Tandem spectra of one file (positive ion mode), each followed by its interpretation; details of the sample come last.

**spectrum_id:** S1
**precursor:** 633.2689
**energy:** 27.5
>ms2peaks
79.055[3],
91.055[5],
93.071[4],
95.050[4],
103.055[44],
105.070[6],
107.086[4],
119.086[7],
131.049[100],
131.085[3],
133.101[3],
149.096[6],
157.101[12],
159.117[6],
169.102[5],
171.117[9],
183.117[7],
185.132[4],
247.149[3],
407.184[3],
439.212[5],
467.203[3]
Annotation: Tentative composition C36H41O10+. (p = 0.63).
Peak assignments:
m/z 91.055 C7H7+
m/z 103.055 C8H7+
m/z 105.070 C8H9+
m/z 119.086 C9H11+
m/z 131.049 C9H7O+
m/z 149.096 C10H13O+
m/z 157.101 C12H13+
m/z 159.117 C12H15+
m/z 169.102 C13H13+
m/z 171.117 C13H15+
m/z 183.117 C14H15+
m/z 185.132 C14H17+
m/z 439.212 C26H31O6+
Possible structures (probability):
Erythrocarpine E, COC(=O)CC1C2(C)COC3(O)C(C=C4C(CCC5(C)C(c6ccoc6)OC(=O)CC45O)C13C)C2OC(=O)C=Cc1ccccc1 as [M+H]+ (0.10)
CC(=O)OCC12C(OC(=O)C=Cc3ccccc3)CCC(C)(O)C13OC(C)(C)C(C(OC(C)=O)C2Oc1ccccc1)C3OC(C)=O as [M+H-H2O]+ (0.04)
not listed (0.86)

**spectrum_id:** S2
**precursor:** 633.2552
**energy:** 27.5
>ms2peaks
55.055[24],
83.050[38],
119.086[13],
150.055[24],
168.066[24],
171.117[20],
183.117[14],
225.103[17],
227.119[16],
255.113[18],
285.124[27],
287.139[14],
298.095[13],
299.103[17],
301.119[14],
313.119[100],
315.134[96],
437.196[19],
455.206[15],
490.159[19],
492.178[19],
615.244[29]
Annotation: Fragments with one fitting formula: 171.117 C13H15+, 168.066 C8H10NO3+, 150.055 C8H8NO2+, 119.086 C9H11+, 83.050 C5H7O+.

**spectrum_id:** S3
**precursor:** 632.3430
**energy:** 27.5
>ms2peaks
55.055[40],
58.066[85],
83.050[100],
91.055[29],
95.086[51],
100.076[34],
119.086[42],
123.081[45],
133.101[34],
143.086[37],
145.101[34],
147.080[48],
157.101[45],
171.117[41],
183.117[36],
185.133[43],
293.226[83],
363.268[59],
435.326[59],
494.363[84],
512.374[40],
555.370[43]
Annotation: Fragments with one fitting formula: 171.117 C13H15+, 157.101 C12H13+, 147.080 C10H11O+, 145.101 C11H13+, 143.086 C11H11+, 133.101 C10H13+, 123.081 C8H11O+, 119.086 C9H11+, 100.076 C5H10NO+, 95.086 C7H11+, 91.055 C7H7+, 83.050 C5H7O+. Possible markers: 91.055 (benzyl or tropylium).

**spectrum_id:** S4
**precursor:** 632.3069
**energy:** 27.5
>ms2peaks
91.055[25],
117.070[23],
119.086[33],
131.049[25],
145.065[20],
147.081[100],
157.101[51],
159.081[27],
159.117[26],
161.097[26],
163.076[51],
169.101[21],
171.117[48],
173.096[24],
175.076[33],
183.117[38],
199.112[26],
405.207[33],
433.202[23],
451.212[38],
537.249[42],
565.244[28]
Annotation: Tentative composition C33H46NO11+. (p = 0.83).
Peak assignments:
m/z 91.055 C7H7+
m/z 117.070 C9H9+
m/z 119.086 C9H11+
m/z 131.049 C9H7O+
m/z 145.065 C10H9O+
m/z 147.081 C10H11O+
m/z 157.101 C12H13+
m/z 159.081 C11H11O+
m/z 159.117 C12H15+
m/z 161.097 C11H13O+
m/z 163.076 C10H11O2+
m/z 169.101 C13H13+
m/z 171.117 C13H15+
m/z 173.096 C12H13O+
m/z 175.076 C11H11O2+
m/z 183.117 C14H15+
m/z 199.112 C14H15O+
m/z 405.207 C26H29O4+
m/z 451.212 C27H31O6+
m/z 537.249 C31H37O8+ (C2H9NO3 lost)
m/z 565.244 C32H37O9+ (CH9NO2 lost)

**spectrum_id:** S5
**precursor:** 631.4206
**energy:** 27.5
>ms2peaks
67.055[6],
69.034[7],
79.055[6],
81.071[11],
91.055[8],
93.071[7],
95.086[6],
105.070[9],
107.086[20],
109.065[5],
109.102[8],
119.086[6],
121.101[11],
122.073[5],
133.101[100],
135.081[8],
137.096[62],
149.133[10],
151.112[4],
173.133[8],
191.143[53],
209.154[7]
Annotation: Formula candidates: C37H59O8+, score 0.82. The first would be C37H58O8 as [M+H]+. If C37H59O8+: peaks explained: 209.154 C13H21O2+, 191.143 C13H19O+, 173.133 C13H17+, 151.112 C10H15O+, 149.133 C11H17+, 137.096 C9H13O+, 135.081 C9H11O+, 133.101 C10H13+, 121.101 C9H13+, 119.086 C9H11+, 109.102 C8H13+, 109.065 C7H9O+, 107.086 C8H11+, 105.070 C8H9+, 95.086 C7H11+, 93.071 C7H9+, 91.055 C7H7+, 81.071 C6H9+, 79.055 C6H7+, 69.034 C4H5O+, 67.055 C5H7+.

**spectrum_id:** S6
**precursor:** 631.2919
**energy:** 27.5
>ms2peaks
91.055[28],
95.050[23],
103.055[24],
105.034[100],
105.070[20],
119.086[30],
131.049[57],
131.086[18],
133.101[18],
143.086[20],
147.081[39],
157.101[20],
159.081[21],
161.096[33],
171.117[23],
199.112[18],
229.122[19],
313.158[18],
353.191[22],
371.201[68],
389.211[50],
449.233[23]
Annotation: Formula candidates: C37H43O9+, score 0.59; C38H39N4O5+, score 0.11. The first would be C37H42O9 as [M+H]+. If C37H43O9+: fragments: 449.233 C28H33O5+, 389.211 C26H29O3+, 371.201 C26H27O2+, 353.191 C26H25O+, 199.112 C14H15O+, 171.117 C13H15+, 161.096 C11H13O+, 159.081 C11H11O+, 157.101 C12H13+, 147.081 C10H11O+, 143.086 C11H11+, 133.101 C10H13+, 131.086 C10H11+, 131.049 C9H7O+, 119.086 C9H11+, 105.070 C8H9+, 105.034 C7H5O+, 103.055 C8H7+, 95.050 C6H7O+, 91.055 C7H7+.

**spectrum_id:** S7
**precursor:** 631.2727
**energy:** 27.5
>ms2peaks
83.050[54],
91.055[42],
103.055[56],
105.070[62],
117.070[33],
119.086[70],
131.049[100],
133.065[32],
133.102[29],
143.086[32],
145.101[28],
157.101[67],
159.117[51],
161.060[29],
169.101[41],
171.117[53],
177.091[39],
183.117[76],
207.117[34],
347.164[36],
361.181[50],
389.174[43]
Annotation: Fragments with one fitting formula: 171.117 C13H15+, 169.101 C13H13+, 159.117 C12H15+, 157.101 C12H13+, 145.101 C11H13+, 143.086 C11H11+, 133.102 C10H13+, 119.086 C9H11+, 117.070 C9H9+, 105.070 C8H9+, 103.055 C8H7+, 91.055 C7H7+, 83.050 C5H7O+. Possible markers: 91.055 (benzyl or tropylium). Formula candidates: C31H44NaO12+, score 0.31.

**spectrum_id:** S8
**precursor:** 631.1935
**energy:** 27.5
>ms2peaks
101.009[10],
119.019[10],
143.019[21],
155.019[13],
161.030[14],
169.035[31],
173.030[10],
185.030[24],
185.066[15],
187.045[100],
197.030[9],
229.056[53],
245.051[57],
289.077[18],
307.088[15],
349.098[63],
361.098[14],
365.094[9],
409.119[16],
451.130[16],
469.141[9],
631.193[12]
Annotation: Mass differences fit C6H12O6 to 451.130, C12H20O10 to 307.088.

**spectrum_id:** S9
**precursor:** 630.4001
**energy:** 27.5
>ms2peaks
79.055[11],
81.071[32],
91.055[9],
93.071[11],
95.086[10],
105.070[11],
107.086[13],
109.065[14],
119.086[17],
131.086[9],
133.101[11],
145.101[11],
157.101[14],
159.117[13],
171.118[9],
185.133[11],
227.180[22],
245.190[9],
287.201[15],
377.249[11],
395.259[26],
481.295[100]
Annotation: Tentative composition C36H56NO8+. (p = 0.83).
Peak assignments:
m/z 79.055 C6H7+
m/z 81.071 C6H9+
m/z 91.055 C7H7+
m/z 93.071 C7H9+
m/z 95.086 C7H11+
m/z 105.070 C8H9+
m/z 107.086 C8H11+
m/z 109.065 C7H9O+
m/z 119.086 C9H11+
m/z 131.086 C10H11+
m/z 133.101 C10H13+
m/z 145.101 C11H13+
m/z 157.101 C12H13+
m/z 159.117 C12H15+
m/z 171.118 C13H15+
m/z 185.133 C14H17+
m/z 227.180 C17H23+
m/z 245.190 C17H25O+
m/z 287.201 C19H27O2+
m/z 377.249 C26H33O2+
m/z 395.259 C26H35O3+
m/z 481.295 C30H41O5+

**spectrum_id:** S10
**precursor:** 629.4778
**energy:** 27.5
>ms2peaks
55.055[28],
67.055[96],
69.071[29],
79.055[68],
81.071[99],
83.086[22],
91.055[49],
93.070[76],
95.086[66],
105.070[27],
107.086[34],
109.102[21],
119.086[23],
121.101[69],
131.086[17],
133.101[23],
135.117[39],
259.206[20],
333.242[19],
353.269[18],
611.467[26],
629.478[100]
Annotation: Tentative composition C39H65O6+.
Peak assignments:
m/z 55.055 C4H7+
m/z 67.055 C5H7+
m/z 69.071 C5H9+
m/z 79.055 C6H7+
m/z 81.071 C6H9+
m/z 83.086 C6H11+
m/z 91.055 C7H7+
m/z 93.070 C7H9+
m/z 95.086 C7H11+
m/z 105.070 C8H9+
m/z 107.086 C8H11+
m/z 109.102 C8H13+
m/z 119.086 C9H11+
m/z 121.101 C9H13+
m/z 131.086 C10H11+
m/z 133.101 C10H13+
m/z 135.117 C10H15+
m/z 259.206 C18H27O+
m/z 353.269 C21H37O4+
m/z 611.467 C39H63O5+ (H2O lost)
m/z 629.478 precursor

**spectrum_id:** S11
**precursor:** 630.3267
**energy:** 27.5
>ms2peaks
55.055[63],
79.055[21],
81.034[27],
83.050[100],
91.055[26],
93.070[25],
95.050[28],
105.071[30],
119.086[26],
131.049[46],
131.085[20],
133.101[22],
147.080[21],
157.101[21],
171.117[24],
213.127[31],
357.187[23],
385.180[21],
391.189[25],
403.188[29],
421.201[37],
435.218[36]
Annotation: Fragments with one fitting formula: 157.101 C12H13+, 119.086 C9H11+, 105.071 C8H9+, 95.050 C6H7O+, 93.070 C7H9+, 91.055 C7H7+, 83.050 C5H7O+, 81.034 C5H5O+, 79.055 C6H7+. Possible markers: 91.055 (benzyl or tropylium).

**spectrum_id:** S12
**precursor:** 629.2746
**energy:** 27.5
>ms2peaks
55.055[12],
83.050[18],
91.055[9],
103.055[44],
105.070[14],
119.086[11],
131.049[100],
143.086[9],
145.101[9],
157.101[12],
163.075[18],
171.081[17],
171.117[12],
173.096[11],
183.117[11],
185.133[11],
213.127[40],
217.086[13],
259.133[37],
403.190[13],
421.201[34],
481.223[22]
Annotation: Tentative composition C37H41O9+. (p = 0.84).
Peak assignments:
m/z 55.055 C4H7+
m/z 83.050 C5H7O+
m/z 91.055 C7H7+
m/z 103.055 C8H7+
m/z 105.070 C8H9+
m/z 119.086 C9H11+
m/z 131.049 C9H7O+
m/z 143.086 C11H11+
m/z 145.101 C11H13+
m/z 157.101 C12H13+
m/z 163.075 C10H11O2+
m/z 171.081 C12H11O+
m/z 171.117 C13H15+
m/z 173.096 C12H13O+
m/z 183.117 C14H15+
m/z 185.133 C14H17+
m/z 213.127 C15H17O+
m/z 217.086 C13H13O3+
m/z 259.133 C16H19O3+
m/z 421.201 C26H29O5+
m/z 481.223 C28H33O7+

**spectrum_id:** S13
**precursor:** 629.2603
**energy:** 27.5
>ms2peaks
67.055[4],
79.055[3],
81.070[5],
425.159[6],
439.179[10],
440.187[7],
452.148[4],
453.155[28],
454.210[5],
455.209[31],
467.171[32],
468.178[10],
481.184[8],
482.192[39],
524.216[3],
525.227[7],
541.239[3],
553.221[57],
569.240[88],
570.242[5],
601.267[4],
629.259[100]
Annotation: Tentative composition C34H37N4O8+. (p = 0.56).
Peak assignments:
m/z 67.055 C5H7+
m/z 81.070 C6H9+
m/z 439.179 C28H25NO4+•
m/z 440.187 C28H26NO4+
m/z 453.155 C25H25O8+
m/z 467.171 C26H27O8+
m/z 468.178 C24H26N3O7+
m/z 482.192 C25H28N3O7+
m/z 553.221 C32H31N3O6+•
m/z 569.240 C32H33N4O6+ (C2H4O2 lost)
m/z 601.267 C33H37N4O7+ (CO lost)
m/z 629.259 precursor

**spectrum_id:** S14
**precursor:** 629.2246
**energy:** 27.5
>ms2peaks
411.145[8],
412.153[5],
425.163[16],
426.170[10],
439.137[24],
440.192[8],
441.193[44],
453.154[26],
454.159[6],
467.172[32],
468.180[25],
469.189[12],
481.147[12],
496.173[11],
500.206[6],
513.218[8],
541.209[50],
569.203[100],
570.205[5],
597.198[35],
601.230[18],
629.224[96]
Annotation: Tentative composition C33H33N4O9+. (p = 0.59).
Peak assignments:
m/z 425.163 C25H21N4O3+
m/z 453.154 C23H23N3O7+•
m/z 469.189 C27H25N4O4+
m/z 496.173 C25H26N3O8+
m/z 541.209 C30H29N4O6+ (C3H4O3 lost)
m/z 569.203 C31H29N4O7+ (C2H4O2 lost)
m/z 597.198 C32H29N4O8+ (CH4O lost)
m/z 601.230 C32H33N4O8+ (CO lost)
m/z 629.224 precursor

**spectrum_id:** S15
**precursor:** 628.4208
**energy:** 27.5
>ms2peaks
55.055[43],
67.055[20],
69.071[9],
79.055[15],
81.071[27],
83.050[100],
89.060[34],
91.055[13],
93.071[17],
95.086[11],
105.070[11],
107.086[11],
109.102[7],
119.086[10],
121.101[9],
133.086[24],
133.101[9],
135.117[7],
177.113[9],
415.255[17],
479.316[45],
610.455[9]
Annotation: Tentative composition C37H58NO7+. (p = 0.60).
Peak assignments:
m/z 55.055 C4H7+
m/z 67.055 C5H7+
m/z 69.071 C5H9+
m/z 79.055 C6H7+
m/z 81.071 C6H9+
m/z 83.050 C5H7O+
m/z 91.055 C7H7+
m/z 93.071 C7H9+
m/z 95.086 C7H11+
m/z 105.070 C8H9+
m/z 107.086 C8H11+
m/z 109.102 C8H13+
m/z 119.086 C9H11+
m/z 121.101 C9H13+
m/z 133.101 C10H13+
m/z 135.117 C10H15+
m/z 479.316 C31H43O4+

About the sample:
Study organism: Melia azedarach
MS platform: Q Exactive
Title: Reference metabolome of Melia azedarach, several tissues, redundant spectra removed
